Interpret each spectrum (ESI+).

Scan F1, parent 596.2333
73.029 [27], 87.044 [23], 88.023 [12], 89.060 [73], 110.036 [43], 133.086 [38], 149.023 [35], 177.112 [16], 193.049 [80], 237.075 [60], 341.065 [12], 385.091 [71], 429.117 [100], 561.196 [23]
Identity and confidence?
Tentative composition C28H38NO13+. The spectrum may be mixed. RT 697 s. Collision energy 30.
Fragment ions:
- 561.196 C28H33O12+ (H2O + NH3 lost)
- 237.075 C12H13O5+
- 193.049 C10H9O4+
- 177.112 C8H17O4+
- 149.023 C8H5O3+
- 110.036 C6H6O2+•
- 89.060 C4H9O2+
- 87.044 C4H7O2+
- 73.029 C3H5O2+

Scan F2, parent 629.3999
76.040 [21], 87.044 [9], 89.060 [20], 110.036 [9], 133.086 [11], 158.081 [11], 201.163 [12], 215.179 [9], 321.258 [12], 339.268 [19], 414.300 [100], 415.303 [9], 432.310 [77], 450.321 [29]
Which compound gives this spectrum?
Likely formula C32H53NO10 ([M+NH4]+, ion C32H57N2O10+). Class: Steroids and steroid derivatives. RT 689 s. Collision energy 30.
Structure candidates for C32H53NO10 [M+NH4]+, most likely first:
- CC(CCC(=O)NCC(=O)O)C1CCC2C3C(O)CC4CC(OC5OC(CO)C(O)C(O)C5O)CCC4(C)C3CCC12C (in silico): 0.08
- CC(CCC(=O)NCC(=O)O)C1CCC2C3CCC4CC(OC5OC(CO)C(O)C(O)C5O)CCC4(C)C3CC(O)C12C: 0.03
- CC(CCC(=O)NCC(=O)O)C1CCC2C3C(OC4OC(CO)C(O)C(O)C4O)CC4CC(O)CCC4(C)C3CCC12C (in silico): 0.03
- none of these: 0.86
Fragment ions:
- 450.321 C26H44NO5+
- 432.310 C26H42NO4+
- 339.268 C24H35O+
- 321.258 C24H33+
- 215.179 C16H23+
- 201.163 C15H21+
- 158.081 C7H12NO3+
- 89.060 C4H9O2+
- 87.044 C4H7O2+
- 76.040 C2H6NO2+

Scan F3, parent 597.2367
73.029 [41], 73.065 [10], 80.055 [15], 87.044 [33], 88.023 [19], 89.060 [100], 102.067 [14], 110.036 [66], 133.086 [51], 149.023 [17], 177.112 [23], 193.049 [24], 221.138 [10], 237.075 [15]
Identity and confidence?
Small ions: 89.060 C4H9O2+, 87.044 C4H7O2+, 73.065 C4H9O+, 73.029 C3H5O2+. Often a marker: 89.060 (polyethylene glycol unit); isomers are possible. Formula candidates: C25H41O16+ (88% of fragment height). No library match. The spectrum may be mixed. RT 699 s. Collision energy 30.

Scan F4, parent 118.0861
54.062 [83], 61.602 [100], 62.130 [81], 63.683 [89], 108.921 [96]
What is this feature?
Tentative composition C5H12NO2+. This scan alone may not settle the call. Some main peaks are unassigned, so the spectrum may be mixed. RT 697 s. Collision energy 30.

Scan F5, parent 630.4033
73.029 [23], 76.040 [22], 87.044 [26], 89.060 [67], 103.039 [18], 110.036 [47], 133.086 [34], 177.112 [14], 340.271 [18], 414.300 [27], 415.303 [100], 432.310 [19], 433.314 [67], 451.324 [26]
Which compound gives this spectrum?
Tentative composition C32H57N2O10+. The selected precursor is its M+1 isotope peak. RT 688 s. Collision energy 30.

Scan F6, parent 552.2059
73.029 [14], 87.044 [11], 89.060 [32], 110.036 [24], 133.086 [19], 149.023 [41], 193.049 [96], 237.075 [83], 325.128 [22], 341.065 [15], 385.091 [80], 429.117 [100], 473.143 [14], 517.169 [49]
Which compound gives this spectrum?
Likely formula C26H30O12 ([M+NH4]+, ion C26H34NO12+). RT 694 s. Collision energy 30.
Fragment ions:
- 517.169 C26H29O11+ (H2O + NH3 lost)
- 473.143 C24H25O10+ (C2H9NO2 lost)
- 325.128 C16H21O7+
- 237.075 C12H13O5+
- 193.049 C10H9O4+
- 149.023 C8H5O3+
- 110.036 C6H6O2+•
- 89.060 C4H9O2+
- 87.044 C4H7O2+
- 73.029 C3H5O2+

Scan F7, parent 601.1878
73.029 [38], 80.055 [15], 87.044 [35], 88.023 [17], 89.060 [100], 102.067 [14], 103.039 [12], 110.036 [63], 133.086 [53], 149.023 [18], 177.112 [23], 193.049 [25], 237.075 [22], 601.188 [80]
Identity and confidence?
Tentative composition C28H34NaO13+. Another ion of the same compound would help confirm this. The spectrum may be mixed. RT 698 s. Collision energy 30.
Fragment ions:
- 601.188 precursor
- 237.075 C12H13O5+
- 193.049 C10H9O4+
- 177.112 C8H17O4+
- 149.023 C8H5O3+
- 110.036 C6H6O2+•
- 103.039 C4H7O3+
- 89.060 C4H9O2+
- 87.044 C4H7O2+
- 73.029 C3H5O2+

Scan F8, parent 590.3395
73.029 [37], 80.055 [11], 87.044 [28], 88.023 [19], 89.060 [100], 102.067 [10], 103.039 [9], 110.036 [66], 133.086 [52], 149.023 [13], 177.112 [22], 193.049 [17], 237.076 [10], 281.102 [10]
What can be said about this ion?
Small ions: 103.039 C4H7O3+, 89.060 C4H9O2+, 87.044 C4H7O2+, 73.029 C3H5O2+. Often a marker: 89.060 (polyethylene glycol unit); isomers are possible. No formula scored well. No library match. The spectrum may be mixed. RT 684 s. Collision energy 30.

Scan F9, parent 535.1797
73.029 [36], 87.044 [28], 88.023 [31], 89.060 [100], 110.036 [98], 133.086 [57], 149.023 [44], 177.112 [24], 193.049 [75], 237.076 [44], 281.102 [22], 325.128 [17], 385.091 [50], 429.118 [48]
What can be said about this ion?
Likely formula C26H30O12 ([M+H]+, ion C26H31O12+). The spectrum may be mixed. RT 695 s. Collision energy 30.
Structure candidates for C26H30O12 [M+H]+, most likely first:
- O=C(O)c1ccccc1C(=O)OCCOCCOCCOCCOCCOC(=O)c1ccccc1C(=O)O: 0.16
- none of these: 0.84
Fragment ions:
- 429.118 C22H21O9+
- 385.091 C20H17O8+
- 325.128 C16H21O7+
- 281.102 C14H17O6+
- 237.076 C12H13O5+
- 193.049 C10H9O4+
- 177.112 C8H17O4+
- 149.023 C8H5O3+
- 110.036 C6H6O2+•
- 89.060 C4H9O2+
- 87.044 C4H7O2+
- 73.029 C3H5O2+

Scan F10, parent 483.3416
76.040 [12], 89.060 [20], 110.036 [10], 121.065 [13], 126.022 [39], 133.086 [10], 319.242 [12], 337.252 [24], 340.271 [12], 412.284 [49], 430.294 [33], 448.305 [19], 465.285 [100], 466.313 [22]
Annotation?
Ion formula C26H47N2O6+; adduct and structure open. Class: Steroids and steroid derivatives. The spectrum may be mixed. RT 692 s. Collision energy 30.
Fragment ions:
- 448.305 C26H42NO5+ (H2O + NH3 lost)
- 430.294 C26H40NO4+ (2 H2O + NH3 lost)
- 412.284 C26H38NO3+ (H9NO3 lost)
- 337.252 C24H33O+
- 319.242 C24H31+
- 121.065 C8H9O+
- 76.040 C2H6NO2+

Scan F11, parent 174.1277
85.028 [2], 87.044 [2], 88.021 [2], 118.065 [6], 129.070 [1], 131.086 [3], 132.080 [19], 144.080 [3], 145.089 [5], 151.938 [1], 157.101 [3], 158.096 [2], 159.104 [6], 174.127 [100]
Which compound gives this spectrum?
Tentatively 2,2,4-Trimethyl-1,2-dihydroquinoline, CC1=CC(C)(C)Nc2ccccc21 or a related isomer (C12H15N, [M+H]+). RT 699 s. Collision energy 30.
Structure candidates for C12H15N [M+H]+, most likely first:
- 2,2,4-Trimethyl-1,2-dihydroquinoline, CC1=CC(C)(C)Nc2ccccc21: 0.41
- none of these: 0.59
Fragment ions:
- 174.127 precursor
- 159.104 C11H13N+•
- 158.096 C11H12N+ (CH4 lost)
- 157.101 C12H13+ (NH3 lost)
- 145.089 C10H11N+•
- 144.080 C10H10N+ (C2H6 lost)
- 132.080 C9H10N+ (C3H6 lost)
- 131.086 C10H11+ (C2H5N lost)
- 129.070 C10H9+ (C2H7N lost)
- 118.065 C8H8N+ (C4H8 lost)

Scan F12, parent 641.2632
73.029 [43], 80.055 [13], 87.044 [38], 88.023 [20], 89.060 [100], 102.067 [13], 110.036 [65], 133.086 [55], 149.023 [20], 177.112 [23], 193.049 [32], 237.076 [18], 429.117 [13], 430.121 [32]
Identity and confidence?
Small ions: 89.060 C4H9O2+, 87.044 C4H7O2+, 73.029 C3H5O2+. Often a marker: 89.060 (polyethylene glycol unit); isomers are possible. No formula scored well. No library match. The spectrum may be mixed. RT 701 s. Collision energy 30.

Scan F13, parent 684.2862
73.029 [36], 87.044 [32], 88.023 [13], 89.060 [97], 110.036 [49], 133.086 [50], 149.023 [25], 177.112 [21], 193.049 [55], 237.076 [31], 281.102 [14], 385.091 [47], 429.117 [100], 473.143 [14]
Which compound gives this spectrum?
Tentative composition C32H46NO15+. RT 702 s. Collision energy 30.
Fragment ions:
- 281.102 C14H17O6+
- 237.076 C12H13O5+
- 193.049 C10H9O4+
- 177.112 C8H17O4+
- 149.023 C8H5O3+
- 110.036 C6H6O2+•
- 89.060 C4H9O2+
- 87.044 C4H7O2+
- 73.029 C3H5O2+

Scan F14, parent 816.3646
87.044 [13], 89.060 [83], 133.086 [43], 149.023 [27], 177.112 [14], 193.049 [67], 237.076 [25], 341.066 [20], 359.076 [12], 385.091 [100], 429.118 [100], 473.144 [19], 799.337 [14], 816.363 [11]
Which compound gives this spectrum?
Likely formula C38H54O18 ([M+NH4]+, ion C38H58NO18+). RT 705 s. Collision energy 30.
Fragment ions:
- 816.363 precursor
- 799.337 C38H55O18+ (NH3 lost)
- 429.118 C22H21O9+
- 385.091 C20H17O8+
- 359.076 C18H15O8+
- 341.066 C18H13O7+
- 237.076 C12H13O5+
- 193.049 C10H9O4+
- 177.112 C8H17O4+
- 149.023 C8H5O3+
- 89.060 C4H9O2+
- 87.044 C4H7O2+

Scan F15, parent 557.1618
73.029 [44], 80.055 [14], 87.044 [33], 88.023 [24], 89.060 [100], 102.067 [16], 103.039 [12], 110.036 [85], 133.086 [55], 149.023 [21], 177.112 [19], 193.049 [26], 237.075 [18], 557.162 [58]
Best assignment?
Likely formula C26H30O12 ([M+Na]+, ion C26H30NaO12+). Another ion of the same compound would help confirm this. The spectrum may be mixed. RT 696 s. Collision energy 30.
Fragment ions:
- 557.162 precursor
- 237.075 C12H13O5+
- 193.049 C10H9O4+
- 177.112 C8H17O4+
- 149.023 C8H5O3+
- 110.036 C6H6O2+•
- 103.039 C4H7O3+
- 89.060 C4H9O2+
- 87.044 C4H7O2+
- 73.029 C3H5O2+

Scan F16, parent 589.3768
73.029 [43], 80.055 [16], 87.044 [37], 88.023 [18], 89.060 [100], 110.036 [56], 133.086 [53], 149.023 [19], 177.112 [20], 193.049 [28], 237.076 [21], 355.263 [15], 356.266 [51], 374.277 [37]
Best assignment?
Likely formula C30H50O10 ([M+NH4]+, ion C30H54NO10+). The selected precursor is its M+1 isotope peak. RT 691 s. Collision energy 30.

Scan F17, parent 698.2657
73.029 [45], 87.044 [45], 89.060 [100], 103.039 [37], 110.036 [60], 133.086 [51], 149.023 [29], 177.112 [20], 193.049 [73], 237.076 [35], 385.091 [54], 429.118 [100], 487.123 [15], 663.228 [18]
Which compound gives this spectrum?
Neutral losses: H2O + NH3 to 663.228. Formula candidates: C32H44NO16+ (90% of fragment height). Top candidate: [M+NH4]+ of C32H40O16. If C32H44NO16+: fragment formulas: 663.228 C32H39O15+, 429.118 C22H21O9+, 385.091 C20H17O8+, 237.076 C12H13O5+, 193.049 C10H9O4+, 177.112 C8H17O4+, 149.023 C8H5O3+, 103.039 C4H7O3+, 89.060 C4H9O2+, 87.044 C4H7O2+, 73.029 C3H5O2+. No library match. RT 705 s. Collision energy 30.

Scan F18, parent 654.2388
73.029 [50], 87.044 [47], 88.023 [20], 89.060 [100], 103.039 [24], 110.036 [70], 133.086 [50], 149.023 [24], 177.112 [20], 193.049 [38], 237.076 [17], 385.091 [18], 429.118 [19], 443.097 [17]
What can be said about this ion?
Formula candidates: C30H40NO15+ (88% of fragment height). Top candidate: [M+NH4]+ of C30H36O15. If C30H40NO15+: fragments: 429.118 C22H21O9+, 385.091 C20H17O8+, 237.076 C12H13O5+, 193.049 C10H9O4+, 177.112 C8H17O4+, 149.023 C8H5O3+, 103.039 C4H7O3+, 89.060 C4H9O2+, 87.044 C4H7O2+, 73.029 C3H5O2+. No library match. The spectrum may be mixed. RT 705 s. Collision energy 30.

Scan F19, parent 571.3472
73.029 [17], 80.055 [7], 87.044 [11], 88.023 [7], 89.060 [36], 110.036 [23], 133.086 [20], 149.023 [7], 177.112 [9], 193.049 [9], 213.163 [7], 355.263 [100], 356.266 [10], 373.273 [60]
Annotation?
Likely formula C30H50O10 ([M+H]+, ion C30H51O10+). Class: Steroids and steroid derivatives. RT 691 s. Collision energy 30.
Structure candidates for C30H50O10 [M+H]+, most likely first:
- CC(CCC(=O)O)C1CCC2C3C(O)CC4CC(OC5OC(CO)C(O)C(O)C5O)CCC4(C)C3CC(O)C12C: 0.44
- beta-galactosyl-cholate, CC(CCC(=O)OC1OC(CO)C(O)C(O)C1O)C1CCC2C3C(O)CC4CC(O)CCC4(C)C3CC(O)C12C: 0.04
- none of these: 0.52
Fragment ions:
- 373.273 C24H37O3+
- 213.163 C16H21+
- 193.049 C10H9O4+
- 177.112 C8H17O4+
- 149.023 C8H5O3+
- 110.036 C6H6O2+•
- 89.060 C4H9O2+
- 87.044 C4H7O2+
- 73.029 C3H5O2+

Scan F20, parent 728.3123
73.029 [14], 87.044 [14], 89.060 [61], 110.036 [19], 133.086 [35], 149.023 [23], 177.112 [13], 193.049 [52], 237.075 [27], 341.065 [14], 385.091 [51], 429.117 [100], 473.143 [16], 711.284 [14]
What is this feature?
Likely formula C34H46O16 ([M+NH4]+, ion C34H50NO16+). RT 704 s. Collision energy 30.
Structure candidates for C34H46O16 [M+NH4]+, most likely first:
- O=C(OCCOCCOCCOCCO)c1ccc(C(=O)OCCOC(=O)c2ccc(C(=O)OCCOCCOCCOCCO)cc2)cc1 (in silico): 0.12
- O=C(OCCOCCOCCOCCO)c1cccc(C(=O)OCCOC(=O)c2cccc(C(=O)OCCOCCOCCOCCO)c2)c1 (in silico): 0.03
- none of these: 0.85
Fragment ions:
- 711.284 C34H47O16+ (NH3 lost)
- 385.091 C20H17O8+
- 341.065 C18H13O7+
- 237.075 C12H13O5+
- 193.049 C10H9O4+
- 177.112 C8H17O4+
- 149.023 C8H5O3+
- 110.036 C6H6O2+•
- 89.060 C4H9O2+
- 87.044 C4H7O2+
- 73.029 C3H5O2+

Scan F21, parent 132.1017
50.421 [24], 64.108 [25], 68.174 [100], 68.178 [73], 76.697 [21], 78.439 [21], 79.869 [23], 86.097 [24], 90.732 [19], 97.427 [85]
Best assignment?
Ion formula C6H14NO2+; adduct and structure open. This scan alone may not settle the call. Some main peaks are unassigned, so the spectrum may be mixed. RT 697 s. Collision energy 30.

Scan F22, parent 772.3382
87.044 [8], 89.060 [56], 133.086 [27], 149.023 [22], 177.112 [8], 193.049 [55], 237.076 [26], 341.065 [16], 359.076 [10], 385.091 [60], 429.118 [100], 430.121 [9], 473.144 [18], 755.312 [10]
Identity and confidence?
Likely formula C36H50O17 ([M+NH4]+, ion C36H54NO17+). RT 705 s. Collision energy 30.
Fragment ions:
- 755.312 C36H51O17+ (NH3 lost)
- 385.091 C20H17O8+
- 359.076 C18H15O8+
- 341.065 C18H13O7+
- 237.076 C12H13O5+
- 193.049 C10H9O4+
- 177.112 C8H17O4+
- 149.023 C8H5O3+
- 89.060 C4H9O2+
- 87.044 C4H7O2+

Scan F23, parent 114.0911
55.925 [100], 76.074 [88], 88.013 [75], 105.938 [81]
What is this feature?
Ion formula C6H12NO+; adduct and structure open. Some main peaks are unassigned, so the spectrum may be mixed. RT 695 s. Collision energy 30.

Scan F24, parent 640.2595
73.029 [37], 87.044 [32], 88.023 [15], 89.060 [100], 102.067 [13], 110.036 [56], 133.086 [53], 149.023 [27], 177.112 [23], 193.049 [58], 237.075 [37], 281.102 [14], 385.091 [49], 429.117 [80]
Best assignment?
Tentative composition C30H42NO14+. This spectrum alone may not be enough to confirm it. The spectrum may be mixed. RT 700 s. Collision energy 30.
Fragment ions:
- 281.102 C14H17O6+
- 237.075 C12H13O5+
- 193.049 C10H9O4+
- 177.112 C8H17O4+
- 149.023 C8H5O3+
- 110.036 C6H6O2+•
- 89.060 C4H9O2+
- 87.044 C4H7O2+
- 73.029 C3H5O2+

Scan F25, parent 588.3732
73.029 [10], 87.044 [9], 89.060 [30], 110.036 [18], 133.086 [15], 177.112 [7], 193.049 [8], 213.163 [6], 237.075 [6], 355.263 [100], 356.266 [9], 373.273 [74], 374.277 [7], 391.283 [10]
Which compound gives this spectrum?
Ion formula C30H54NO10+; adduct and structure open. Some main peaks are unassigned, so the spectrum may be mixed. RT 691 s. Collision energy 30.

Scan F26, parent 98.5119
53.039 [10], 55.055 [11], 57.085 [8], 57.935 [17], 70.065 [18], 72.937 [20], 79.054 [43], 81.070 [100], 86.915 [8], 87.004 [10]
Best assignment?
No formula scored well. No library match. RT 689 s. Collision energy 30.

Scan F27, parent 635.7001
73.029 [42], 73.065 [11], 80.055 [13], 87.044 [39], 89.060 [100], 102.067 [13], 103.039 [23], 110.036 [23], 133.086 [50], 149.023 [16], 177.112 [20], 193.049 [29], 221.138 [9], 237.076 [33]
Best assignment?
Small ions: 103.039 C4H7O3+, 89.060 C4H9O2+, 87.044 C4H7O2+, 73.065 C4H9O+, 73.029 C3H5O2+. Often a marker: 89.060 (polyethylene glycol unit); isomers are possible. No formula scored well. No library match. The spectrum may be mixed. RT 684 s. Collision energy 30.

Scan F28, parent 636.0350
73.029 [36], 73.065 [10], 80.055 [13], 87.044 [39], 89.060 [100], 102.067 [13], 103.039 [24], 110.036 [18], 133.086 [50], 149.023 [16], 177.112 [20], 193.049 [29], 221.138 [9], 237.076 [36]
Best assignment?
Small ions: 103.039 C4H7O3+, 89.060 C4H9O2+, 87.044 C4H7O2+, 73.065 C4H9O+, 73.029 C3H5O2+. Often a marker: 89.060 (polyethylene glycol unit); isomers are possible. Formula candidates: C18H24NO20P2+ (92% of fragment height). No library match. The spectrum may be mixed. RT 684 s. Collision energy 30.

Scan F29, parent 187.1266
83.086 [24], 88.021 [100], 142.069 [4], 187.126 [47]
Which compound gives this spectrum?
[M+H]+ of C9H18N2S, probably 3-cyclohexyl-1,1-dimethylthiourea, CN(C)C(=S)NC1CCCCC1. RT 703 s. Collision energy 30.
Structure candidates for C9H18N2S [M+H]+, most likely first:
- 3-cyclohexyl-1,1-dimethylthiourea, CN(C)C(=S)NC1CCCCC1: 0.75
- none of these: 0.25
Fragment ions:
- 187.126 precursor
- 142.069 C7H12NS+ (C2H7N lost)
- 88.021 C3H6NS+ (C6H13N lost)
- 83.086 C6H11+ (piece *C1CCCCC1)

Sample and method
Acquired on: Thermo Scientific Q Exactive Plus
Repository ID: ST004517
